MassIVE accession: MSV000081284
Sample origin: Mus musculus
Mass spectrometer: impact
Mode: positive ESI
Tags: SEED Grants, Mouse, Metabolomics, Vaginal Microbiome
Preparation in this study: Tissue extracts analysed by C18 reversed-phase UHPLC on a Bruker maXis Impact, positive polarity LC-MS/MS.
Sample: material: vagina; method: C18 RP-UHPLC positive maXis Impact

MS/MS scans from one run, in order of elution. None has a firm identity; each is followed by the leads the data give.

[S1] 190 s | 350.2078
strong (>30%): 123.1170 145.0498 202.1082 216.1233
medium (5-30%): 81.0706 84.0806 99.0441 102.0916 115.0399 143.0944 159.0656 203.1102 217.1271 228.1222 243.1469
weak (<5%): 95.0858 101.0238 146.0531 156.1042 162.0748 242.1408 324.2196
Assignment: C18H28N3O4+; most likely C18H27N3O4 as [M+H]+. No structure assigned. This scan alone may not settle the call.
Ranked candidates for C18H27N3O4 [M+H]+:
  6% Leu-Ala-Phe, CC(C)CC(N)C(=O)NC(C)C(=O)NC(Cc1ccccc1)C(=O)O
  6% Phe-Ala-Ile, CCC(C)C(NC(=O)C(C)NC(=O)C(N)Cc1ccccc1)C(=O)O
  4% Phe-Ile-Ala, CCC(C)C(NC(=O)C(N)Cc1ccccc1)C(=O)NC(C)C(=O)O
  4% Ala-Phe-Leu, CC(C)CC(NC(=O)C(Cc1ccccc1)NC(=O)C(C)N)C(=O)O
  4% Phe-Leu-Ala, CC(C)CC(NC(=O)C(N)Cc1ccccc1)C(=O)NC(C)C(=O)O
  76% none of these

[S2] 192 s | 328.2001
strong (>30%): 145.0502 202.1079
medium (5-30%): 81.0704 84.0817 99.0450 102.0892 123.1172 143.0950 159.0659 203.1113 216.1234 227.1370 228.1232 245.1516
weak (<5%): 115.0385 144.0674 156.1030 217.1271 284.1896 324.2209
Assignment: Small ions: 123.1172 C9H15+, 99.0450 C5H7O2+, 84.0817 C5H10N+, 81.0704 C6H9+.

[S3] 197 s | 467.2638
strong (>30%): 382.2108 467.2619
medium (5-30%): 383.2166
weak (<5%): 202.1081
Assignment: C24H36N4NaO4+; most likely C24H36N4O4 as [M+Na]+. No structure assigned.
Ranked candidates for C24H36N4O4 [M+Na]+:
  14% CC(C)NC(=O)N1CCC(CC(=O)O)C(CCN2CC3CC(C2)c2cccc(=O)n2C3)C1
  6% CCCNC(=O)N(C)CC1Oc2ncc(C3=CCCC3)cc2C(=O)N(C(C)CO)CC1C
  80% none of these

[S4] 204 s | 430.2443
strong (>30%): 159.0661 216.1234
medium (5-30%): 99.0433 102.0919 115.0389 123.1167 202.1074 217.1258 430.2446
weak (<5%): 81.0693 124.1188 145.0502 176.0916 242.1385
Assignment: [M+H]+ of C21H35NO8, probably COC(=O)CCC(=O)OCCN1C(C)(C)CC(OC(=O)CCC(=O)OC)CC1(C)C. Likely class: Carboxylic acids and derivatives.
Ranked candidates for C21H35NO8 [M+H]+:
  78% COC(=O)CCC(=O)OCCN1C(C)(C)CC(OC(=O)CCC(=O)OC)CC1(C)C
  22% none of these

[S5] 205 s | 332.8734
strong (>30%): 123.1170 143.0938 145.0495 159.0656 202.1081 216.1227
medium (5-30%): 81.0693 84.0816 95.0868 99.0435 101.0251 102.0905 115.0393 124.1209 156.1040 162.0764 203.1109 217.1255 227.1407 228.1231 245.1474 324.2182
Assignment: Small ions: 123.1170 C9H15+, 115.0393 C5H7O3+, 84.0816 C5H10N+.

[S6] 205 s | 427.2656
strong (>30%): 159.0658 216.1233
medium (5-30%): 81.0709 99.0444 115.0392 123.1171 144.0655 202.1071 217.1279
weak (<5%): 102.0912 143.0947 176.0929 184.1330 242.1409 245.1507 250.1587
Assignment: Small ions: 159.0658 C7H11O4+, 144.0655 C6H10NO3+, 123.1171 C9H15+, 115.0392 C5H7O3+, 99.0444 C5H7O2+. Tentative formulas, best first: C18H39N2O9+ (score 0.20, explains 69%).

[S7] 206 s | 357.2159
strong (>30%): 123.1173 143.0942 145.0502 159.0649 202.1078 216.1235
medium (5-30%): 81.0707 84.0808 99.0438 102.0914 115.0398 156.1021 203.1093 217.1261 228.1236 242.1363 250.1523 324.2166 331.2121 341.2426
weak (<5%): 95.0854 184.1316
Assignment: Likely magnesium adduct ion: MgC17H34N2O2Cl+.

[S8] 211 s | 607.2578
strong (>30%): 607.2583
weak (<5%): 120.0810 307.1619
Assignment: Tentative composition C30H38F3N4O4S+. This scan alone may not settle the call.
Ranked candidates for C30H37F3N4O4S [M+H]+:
  14% C=CS(=O)(=O)NCC1CCN(C(=O)c2ccc(C(CC3CCCNC3)C(=O)NCc3ccc(C(F)(F)F)cc3)cc2)C1
  86% none of these

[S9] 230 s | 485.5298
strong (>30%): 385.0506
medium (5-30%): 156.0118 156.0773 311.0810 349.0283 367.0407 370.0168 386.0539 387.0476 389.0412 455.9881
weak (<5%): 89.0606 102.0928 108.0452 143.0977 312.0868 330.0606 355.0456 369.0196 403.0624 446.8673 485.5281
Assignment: Reads as inorganic or metal-containing ion. This scan alone may not settle the call.

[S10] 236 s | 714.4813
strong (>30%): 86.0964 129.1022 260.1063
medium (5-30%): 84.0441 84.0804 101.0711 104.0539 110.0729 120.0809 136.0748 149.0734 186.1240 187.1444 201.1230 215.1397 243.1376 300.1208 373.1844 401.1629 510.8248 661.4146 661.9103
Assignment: Small ions: 120.0809 C8H10N+, 101.0711 C4H9N2O+, 86.0964 C5H12N+, 84.0804 C5H10N+, 84.0441 C4H6NO+. Possible markers: 86.0964 (leucine or isoleucine immonium), 84.0804 (lysine or pipecolate immonium), 84.0441 (glutamate or glutamine fragment).

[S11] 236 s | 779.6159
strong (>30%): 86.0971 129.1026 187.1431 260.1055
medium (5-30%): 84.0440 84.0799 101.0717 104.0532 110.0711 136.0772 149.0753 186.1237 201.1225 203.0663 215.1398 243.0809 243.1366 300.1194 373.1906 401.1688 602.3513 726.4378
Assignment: Small ions: 129.1026 C6H13N2O+, 110.0711 C5H8N3+, 101.0717 C4H9N2O+, 86.0971 C5H12N+, 84.0440 C4H6NO+. Possible markers: 110.0711 (histidine immonium), 86.0971 (leucine or isoleucine immonium), 84.0440 (glutamate or glutamine fragment).

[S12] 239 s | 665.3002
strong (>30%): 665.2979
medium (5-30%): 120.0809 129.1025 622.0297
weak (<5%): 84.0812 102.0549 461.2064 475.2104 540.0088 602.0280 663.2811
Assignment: Small ions: 129.1025 C6H13N2O+, 120.0809 C8H10N+, 102.0549 C4H8NO2+, 84.0812 C5H10N+. Possible markers: 120.0809 (phenylalanine immonium).

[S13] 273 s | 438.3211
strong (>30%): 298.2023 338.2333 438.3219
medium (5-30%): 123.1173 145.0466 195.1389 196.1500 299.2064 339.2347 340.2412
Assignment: Small ions: 123.1173 C9H15+. Tentative formulas, best first: C25H44NO5+ (score 0.34, explains 67%).

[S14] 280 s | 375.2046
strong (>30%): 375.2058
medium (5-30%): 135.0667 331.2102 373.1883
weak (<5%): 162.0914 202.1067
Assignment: The ion is C22H28N2NaO2+. Another ion of the same compound would help confirm this.

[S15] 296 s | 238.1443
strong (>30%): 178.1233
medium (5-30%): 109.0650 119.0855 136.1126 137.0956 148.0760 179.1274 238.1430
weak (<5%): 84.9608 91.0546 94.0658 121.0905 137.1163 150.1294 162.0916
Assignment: Losses from the precursor: C2H4O2 to 178.1233. C13H20NO3+; most likely C13H19NO3 as [M+H]+. No structure assigned.

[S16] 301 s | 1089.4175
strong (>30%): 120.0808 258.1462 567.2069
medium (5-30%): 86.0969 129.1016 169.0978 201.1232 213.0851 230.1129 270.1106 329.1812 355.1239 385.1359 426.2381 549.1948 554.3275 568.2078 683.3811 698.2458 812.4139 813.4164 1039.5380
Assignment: Small ions: 169.0978 C8H13N2O2+, 120.0808 C8H10N+, 86.0969 C5H12N+. Possible markers: 120.0808 (phenylalanine immonium).

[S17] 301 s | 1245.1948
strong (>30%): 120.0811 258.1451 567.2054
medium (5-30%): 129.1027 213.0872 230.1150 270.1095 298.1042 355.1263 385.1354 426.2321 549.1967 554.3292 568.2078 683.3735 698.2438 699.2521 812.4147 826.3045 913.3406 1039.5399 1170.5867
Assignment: Small ions: 129.1027 C6H13N2O+, 120.0811 C8H10N+. Possible markers: 120.0811 (phenylalanine immonium).

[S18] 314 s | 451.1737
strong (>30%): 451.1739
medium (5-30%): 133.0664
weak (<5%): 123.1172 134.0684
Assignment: The ion is C24H28NaO7+. Another ion of the same compound would help confirm this.

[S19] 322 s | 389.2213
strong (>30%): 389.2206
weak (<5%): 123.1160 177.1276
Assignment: Tentative composition C21H25N8+. This scan alone may not settle the call.

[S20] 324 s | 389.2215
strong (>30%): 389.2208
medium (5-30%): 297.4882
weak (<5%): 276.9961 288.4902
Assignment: Tentative composition C23H30N2NaO2+. This scan alone may not settle the call.

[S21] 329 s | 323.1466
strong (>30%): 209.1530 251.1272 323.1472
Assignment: Tentative composition C15H24NaO6+.
Ranked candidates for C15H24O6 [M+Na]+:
  14% 2-[2-(2-prop-2-enoyloxypropoxy)propoxy]propyl prop-2-enoate, C=CC(=O)OCC(C)OCC(C)OCC(C)OC(=O)C=C
  86% none of these

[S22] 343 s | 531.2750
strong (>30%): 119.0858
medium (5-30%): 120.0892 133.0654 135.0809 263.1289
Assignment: Small ions: 135.0809 C9H11O+, 119.0858 C9H11+. Tentative formulas, best first: C25H43N2O8S+ (score 0.15, explains 96%).
